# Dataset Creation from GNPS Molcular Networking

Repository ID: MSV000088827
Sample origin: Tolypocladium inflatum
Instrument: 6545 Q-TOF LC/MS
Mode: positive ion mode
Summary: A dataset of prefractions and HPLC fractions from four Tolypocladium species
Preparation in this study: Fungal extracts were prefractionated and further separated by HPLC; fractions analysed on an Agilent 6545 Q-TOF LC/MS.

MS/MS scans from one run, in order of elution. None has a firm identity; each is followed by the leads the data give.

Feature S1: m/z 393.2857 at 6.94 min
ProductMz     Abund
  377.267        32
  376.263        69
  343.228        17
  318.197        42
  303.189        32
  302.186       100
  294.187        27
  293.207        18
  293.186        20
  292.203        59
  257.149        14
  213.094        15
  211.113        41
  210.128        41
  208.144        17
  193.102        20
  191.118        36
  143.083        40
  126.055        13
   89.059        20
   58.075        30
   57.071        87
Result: Tentative composition C21H37N4O3+. A better scan would help confirm this.

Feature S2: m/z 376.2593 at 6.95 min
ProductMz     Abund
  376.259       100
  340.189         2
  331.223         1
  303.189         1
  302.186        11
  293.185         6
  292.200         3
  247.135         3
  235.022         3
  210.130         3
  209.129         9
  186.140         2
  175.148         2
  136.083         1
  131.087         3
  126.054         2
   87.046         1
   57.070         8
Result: [M+H]+ of C21H33N3O3, probably CC(C)(C)C(=O)Nc1cc(NC(=O)C(C)(C)C)cc(NC(=O)C(C)(C)C)c1. (p = 0.70).
Chance of each structure for C21H33N3O3 [M+H]+: CC(C)(C)C(=O)Nc1cc(NC(=O)C(C)(C)C)cc(NC(=O)C(C)(C)C)c1 0.70 | not listed 0.30
Annotated peaks: 376.259: C21H34N3O3+ (precursor) | 302.186: C17H24N3O2+ loss of C4H10O | 293.185: C16H25N2O3+ loss of C5H9N | 209.129: C11H17N2O2+ | 186.140: C14H18+• | 175.148: C13H19+ | 57.070: C4H9+

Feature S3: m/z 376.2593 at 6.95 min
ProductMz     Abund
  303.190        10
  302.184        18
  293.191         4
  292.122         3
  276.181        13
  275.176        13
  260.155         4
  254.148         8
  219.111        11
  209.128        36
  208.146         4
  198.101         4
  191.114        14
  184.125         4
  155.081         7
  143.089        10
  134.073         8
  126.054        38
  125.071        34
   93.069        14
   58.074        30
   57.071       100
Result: [M+H]+ of C21H33N3O3, probably CC(C)(C)C(=O)Nc1cc(NC(=O)C(C)(C)C)cc(NC(=O)C(C)(C)C)c1. Likely class: Benzene and substituted derivatives. (p = 0.71).
Chance of each structure for C21H33N3O3 [M+H]+: CC(C)(C)C(=O)Nc1cc(NC(=O)C(C)(C)C)cc(NC(=O)C(C)(C)C)c1 0.71 | not listed 0.29
Annotated peaks: 275.176: C16H23N2O2+ | 209.128: C11H17N2O2+ | 155.081: C7H11N2O2+ | 126.054: C6H8NO2+ | 125.071: C6H9N2O+ | 93.069: C7H9+ | 57.071: C4H9+

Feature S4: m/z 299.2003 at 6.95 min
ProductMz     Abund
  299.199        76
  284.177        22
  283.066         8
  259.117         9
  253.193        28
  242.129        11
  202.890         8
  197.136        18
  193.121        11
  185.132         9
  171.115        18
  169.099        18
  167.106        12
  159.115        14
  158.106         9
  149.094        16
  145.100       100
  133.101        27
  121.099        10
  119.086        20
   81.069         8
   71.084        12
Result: Ion formula C20H27O2+; adduct and structure open. A better scan would help confirm this.

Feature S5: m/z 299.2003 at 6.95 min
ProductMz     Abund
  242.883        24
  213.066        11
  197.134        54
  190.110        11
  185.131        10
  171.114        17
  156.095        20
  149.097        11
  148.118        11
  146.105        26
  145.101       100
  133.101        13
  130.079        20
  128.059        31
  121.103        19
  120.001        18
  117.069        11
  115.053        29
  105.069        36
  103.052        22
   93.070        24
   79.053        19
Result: Tentative composition C20H27O2+.

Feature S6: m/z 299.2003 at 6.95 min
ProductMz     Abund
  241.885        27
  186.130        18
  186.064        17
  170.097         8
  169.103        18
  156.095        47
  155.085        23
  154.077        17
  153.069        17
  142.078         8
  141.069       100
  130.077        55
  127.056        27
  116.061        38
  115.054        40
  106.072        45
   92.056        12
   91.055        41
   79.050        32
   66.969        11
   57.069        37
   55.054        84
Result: Ion formula C20H27O2+; adduct and structure open. A better scan would help confirm this. (p = 0.92).
Annotated peaks: 155.085: C12H11+ | 154.077: C12H10+• | 153.069: C12H9+ | 141.069: C11H9+ | 130.077: C10H10+• | 115.054: C9H7+ | 91.055: C7H7+ | 55.054: C4H7+

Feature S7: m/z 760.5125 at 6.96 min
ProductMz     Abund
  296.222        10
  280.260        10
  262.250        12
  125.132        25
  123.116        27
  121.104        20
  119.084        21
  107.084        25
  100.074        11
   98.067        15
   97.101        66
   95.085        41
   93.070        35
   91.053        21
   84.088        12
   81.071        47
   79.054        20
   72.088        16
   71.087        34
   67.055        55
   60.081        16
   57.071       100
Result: Tentative composition C40H75NO10P+. Likely class: Glycerophospholipids. (p = 0.82).
Annotated peaks: 296.222: C17H30NO3+ | 125.132: C9H17+ | 123.116: C9H15+ | 97.101: C7H13+ | 95.085: C7H11+ | 93.070: C7H9+ | 79.054: C6H7+ | 71.087: C5H11+ | 57.071: C4H9+

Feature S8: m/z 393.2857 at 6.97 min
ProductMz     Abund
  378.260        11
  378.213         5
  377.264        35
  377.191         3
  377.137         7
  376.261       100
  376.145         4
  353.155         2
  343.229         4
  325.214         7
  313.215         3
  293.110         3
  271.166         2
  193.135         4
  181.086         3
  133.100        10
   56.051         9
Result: Tentative composition C21H37N4O3+. A better scan would help confirm this. (p = 0.80).
Annotated peaks: 376.261: C21H34N3O3+ loss of NH3 | 193.135: C11H17N2O+ | 133.100: C10H13+

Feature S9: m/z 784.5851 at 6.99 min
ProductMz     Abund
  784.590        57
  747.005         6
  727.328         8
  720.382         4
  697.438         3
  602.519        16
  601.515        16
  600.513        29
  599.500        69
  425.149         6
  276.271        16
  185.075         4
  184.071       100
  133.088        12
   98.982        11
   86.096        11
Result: Ion formula C44H83NO8P+; adduct and structure open.

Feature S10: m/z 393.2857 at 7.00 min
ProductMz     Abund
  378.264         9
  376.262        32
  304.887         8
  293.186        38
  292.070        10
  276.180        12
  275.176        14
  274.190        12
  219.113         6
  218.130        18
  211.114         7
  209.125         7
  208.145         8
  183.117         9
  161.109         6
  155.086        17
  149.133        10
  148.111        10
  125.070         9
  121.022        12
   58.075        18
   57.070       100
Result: Tentative composition C21H37N4O3+. A better scan would help confirm this. (p = 0.80).
Annotated peaks: 293.186: C16H25N2O3+ | 275.176: C16H23N2O2+ | 219.113: C12H15N2O2+ | 218.130: C12H16N3O+ | 208.145: C11H18N3O+ | 183.117: C14H15+ | 155.086: C12H11+ | 149.133: C11H17+ | 148.111: C10H14N+ | 125.070: C6H9N2O+ | 57.070: C4H9+

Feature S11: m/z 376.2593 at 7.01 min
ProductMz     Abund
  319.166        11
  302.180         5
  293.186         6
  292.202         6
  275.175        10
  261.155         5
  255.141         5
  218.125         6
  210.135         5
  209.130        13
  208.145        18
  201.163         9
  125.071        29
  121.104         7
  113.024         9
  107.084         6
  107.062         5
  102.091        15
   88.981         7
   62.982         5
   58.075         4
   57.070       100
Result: [M+H]+ of C21H33N3O3; best candidate, uncertain: CC(C)(C)C(=O)Nc1cc(NC(=O)C(C)(C)C)cc(NC(=O)C(C)(C)C)c1. A better scan would help confirm this. (p = 0.52).
Chance of each structure for C21H33N3O3 [M+H]+: CC(C)(C)C(=O)Nc1cc(NC(=O)C(C)(C)C)cc(NC(=O)C(C)(C)C)c1 0.52 | not listed 0.48
Annotated peaks: 293.186: C16H25N2O3+ loss of C5H9N | 292.202: C16H26N3O2+ loss of C5H8O | 275.175: C16H23N2O2+ | 208.145: C11H18N3O+ | 201.163: C15H21+ | 125.071: C6H9N2O+ | 113.024: C5H5O3+ | 102.091: C5H12NO+ | 57.070: C4H9+

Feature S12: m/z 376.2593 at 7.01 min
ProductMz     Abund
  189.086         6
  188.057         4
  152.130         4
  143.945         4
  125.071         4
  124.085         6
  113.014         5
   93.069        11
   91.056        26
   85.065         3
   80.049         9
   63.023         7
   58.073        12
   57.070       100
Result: [M+H]+ of C21H33N3O3; best candidate, uncertain: CC(C)(C)C(=O)Nc1cc(NC(=O)C(C)(C)C)cc(NC(=O)C(C)(C)C)c1. A better scan would help confirm this. (p = 0.52).
Chance of each structure for C21H33N3O3 [M+H]+: CC(C)(C)C(=O)Nc1cc(NC(=O)C(C)(C)C)cc(NC(=O)C(C)(C)C)c1 0.52 | not listed 0.48
Annotated peaks: 125.071: C6H9N2O+ | 63.023: C5H3+ | 57.070: C4H9+

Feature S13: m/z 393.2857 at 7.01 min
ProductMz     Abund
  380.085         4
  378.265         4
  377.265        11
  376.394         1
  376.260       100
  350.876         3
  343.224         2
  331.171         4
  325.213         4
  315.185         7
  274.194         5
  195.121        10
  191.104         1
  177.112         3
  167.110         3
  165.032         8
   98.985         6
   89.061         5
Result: Tentative composition C21H37N4O3+. A better scan would help confirm this. (p = 0.80).
Annotated peaks: 376.260: C21H34N3O3+ loss of NH3

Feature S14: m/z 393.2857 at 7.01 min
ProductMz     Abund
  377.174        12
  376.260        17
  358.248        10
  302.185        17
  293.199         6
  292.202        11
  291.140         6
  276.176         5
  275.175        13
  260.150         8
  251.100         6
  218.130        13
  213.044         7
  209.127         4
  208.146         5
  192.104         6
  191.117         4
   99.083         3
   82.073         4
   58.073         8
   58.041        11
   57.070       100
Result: [M+NH4]+ of C21H33N3O3; best candidate, uncertain: CC(C)(C)C(=O)Nc1cc(NC(=O)C(C)(C)C)cc(NC(=O)C(C)(C)C)c1. (p = 0.66).
Chance of each structure for C21H33N3O3 [M+NH4]+: CC(C)(C)C(=O)Nc1cc(NC(=O)C(C)(C)C)cc(NC(=O)C(C)(C)C)c1 0.66 | CC(C)(C)C(=O)Nc1cccc(NC(=O)C(C)(C)C)c1NC(=O)C(C)(C)C 0.04 | not listed 0.30
Annotated peaks: 376.260: C21H34N3O3+ loss of NH3 | 358.248: C21H32N3O2+ loss of H2O + NH3 | 292.202: C16H26N3O2+ | 275.175: C16H23N2O2+ | 218.130: C14H18O2+• | 57.070: C4H9+

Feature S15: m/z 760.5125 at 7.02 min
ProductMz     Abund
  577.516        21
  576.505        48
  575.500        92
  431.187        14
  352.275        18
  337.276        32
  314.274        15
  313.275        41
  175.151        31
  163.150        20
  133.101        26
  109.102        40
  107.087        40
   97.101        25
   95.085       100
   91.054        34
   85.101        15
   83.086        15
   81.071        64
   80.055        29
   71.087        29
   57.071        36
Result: Ion C40H75NO10P+, likely [M+H]+ of C40H74NO10P; structure open. Likely class: Glycerophospholipids. (p = 0.82).
Annotated peaks: 352.275: C25H36O+• | 337.276: C24H35N+• | 313.275: C19H37O3+ | 133.101: C10H13+ | 109.102: C8H13+ | 97.101: C7H13+ | 95.085: C7H11+ | 91.054: C7H7+ | 85.101: C6H13+ | 83.086: C6H11+ | 81.071: C6H9+ | 57.071: C4H9+

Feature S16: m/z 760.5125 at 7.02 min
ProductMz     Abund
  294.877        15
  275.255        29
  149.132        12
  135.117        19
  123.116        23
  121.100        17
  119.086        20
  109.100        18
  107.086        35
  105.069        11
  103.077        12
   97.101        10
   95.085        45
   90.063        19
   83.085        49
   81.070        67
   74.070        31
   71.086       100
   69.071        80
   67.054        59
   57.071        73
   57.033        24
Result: Ion formula C40H75NO10P+; adduct and structure open. Likely class: Glycerophospholipids. A better scan would help confirm this. (p = 0.98).
Annotated peaks: 149.132: C11H17+ | 135.117: C10H15+ | 121.100: C9H13+ | 119.086: C9H11+ | 107.086: C8H11+ | 105.069: C8H9+ | 97.101: C7H13+ | 95.085: C7H11+ | 83.085: C6H11+ | 81.070: C6H9+ | 71.086: C5H11+ | 67.054: C5H7+ | 57.033: C3H5O+

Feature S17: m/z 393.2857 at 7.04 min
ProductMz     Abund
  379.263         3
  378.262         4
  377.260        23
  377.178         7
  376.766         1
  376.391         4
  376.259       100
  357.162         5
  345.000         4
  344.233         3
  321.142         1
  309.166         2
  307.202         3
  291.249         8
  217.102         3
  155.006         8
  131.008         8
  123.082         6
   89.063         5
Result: Tentative composition C21H37N4O3+. A better scan would help confirm this. (p = 0.80).
Annotated peaks: 376.259: C21H34N3O3+ loss of NH3

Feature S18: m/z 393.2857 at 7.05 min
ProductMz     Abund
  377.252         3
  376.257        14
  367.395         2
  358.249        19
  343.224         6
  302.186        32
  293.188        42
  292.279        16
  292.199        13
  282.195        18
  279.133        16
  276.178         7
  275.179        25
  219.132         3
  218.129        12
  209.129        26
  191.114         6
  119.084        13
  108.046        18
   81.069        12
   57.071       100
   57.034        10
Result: [M+NH4]+ of C21H33N3O3; best candidate, uncertain: CC(C)(C)C(=O)Nc1cc(NC(=O)C(C)(C)C)cc(NC(=O)C(C)(C)C)c1. (p = 0.67).
Chance of each structure for C21H33N3O3 [M+NH4]+: CC(C)(C)C(=O)Nc1cc(NC(=O)C(C)(C)C)cc(NC(=O)C(C)(C)C)c1 0.67 | CC(C)(C)C(=O)Nc1cccc(NC(=O)C(C)(C)C)c1NC(=O)C(C)(C)C 0.04 | not listed 0.29
Annotated peaks: 358.249: C21H32N3O2+ loss of H2O + NH3 | 282.195: C15H26N2O3+• | 218.129: C12H16N3O+ | 209.129: C11H17N2O2+ | 191.114: C6H15N4O3+ | 81.069: C6H9+ | 57.071: C4H9+ | 57.034: C3H5O+

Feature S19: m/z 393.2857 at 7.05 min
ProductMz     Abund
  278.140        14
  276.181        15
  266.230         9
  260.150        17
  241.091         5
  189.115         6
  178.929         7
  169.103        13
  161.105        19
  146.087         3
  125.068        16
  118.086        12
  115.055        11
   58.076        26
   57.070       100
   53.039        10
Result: Tentative composition C21H37N4O3+. A better scan would help confirm this. (p = 0.80).
Annotated peaks: 118.086: C5H12NO2+ | 115.055: C9H7+ | 57.070: C4H9+ | 53.039: C4H5+

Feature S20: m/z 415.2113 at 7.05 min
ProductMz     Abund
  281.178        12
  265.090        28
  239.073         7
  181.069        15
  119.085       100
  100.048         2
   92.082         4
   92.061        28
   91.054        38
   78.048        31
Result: Tentative composition C24H31O6+. A better scan would help confirm this. (p = 0.81).
Annotated peaks: 119.085: C9H11+ | 91.054: C7H7+

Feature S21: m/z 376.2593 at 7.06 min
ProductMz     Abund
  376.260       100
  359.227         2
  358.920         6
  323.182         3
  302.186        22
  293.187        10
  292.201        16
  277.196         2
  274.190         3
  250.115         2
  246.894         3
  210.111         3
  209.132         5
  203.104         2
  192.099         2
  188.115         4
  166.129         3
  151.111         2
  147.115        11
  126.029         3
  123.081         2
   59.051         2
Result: Tentative composition C21H34N3O3+. A better scan would help confirm this.

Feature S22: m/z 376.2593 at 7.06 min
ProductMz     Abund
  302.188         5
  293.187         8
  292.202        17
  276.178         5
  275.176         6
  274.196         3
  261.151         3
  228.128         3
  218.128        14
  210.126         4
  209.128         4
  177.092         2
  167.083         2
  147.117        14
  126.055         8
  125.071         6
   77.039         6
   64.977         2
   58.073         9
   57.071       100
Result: [M+H]+ of C21H33N3O3, probably CC(C)(C)C(=O)Nc1cc(NC(=O)C(C)(C)C)cc(NC(=O)C(C)(C)C)c1. Likely class: Benzene and substituted derivatives. (p = 0.71).
Chance of each structure for C21H33N3O3 [M+H]+: CC(C)(C)C(=O)Nc1cc(NC(=O)C(C)(C)C)cc(NC(=O)C(C)(C)C)c1 0.71 | not listed 0.29
Annotated peaks: 293.187: C16H25N2O3+ loss of C5H9N | 292.202: C16H26N3O2+ loss of C5H8O | 275.176: C16H23N2O2+ | 218.128: C12H16N3O+ | 209.128: C11H17N2O2+ | 147.117: C11H15+ | 126.055: C6H8NO2+ | 125.071: C6H9N2O+ | 77.039: C6H5+ phenyl | 57.071: C4H9+
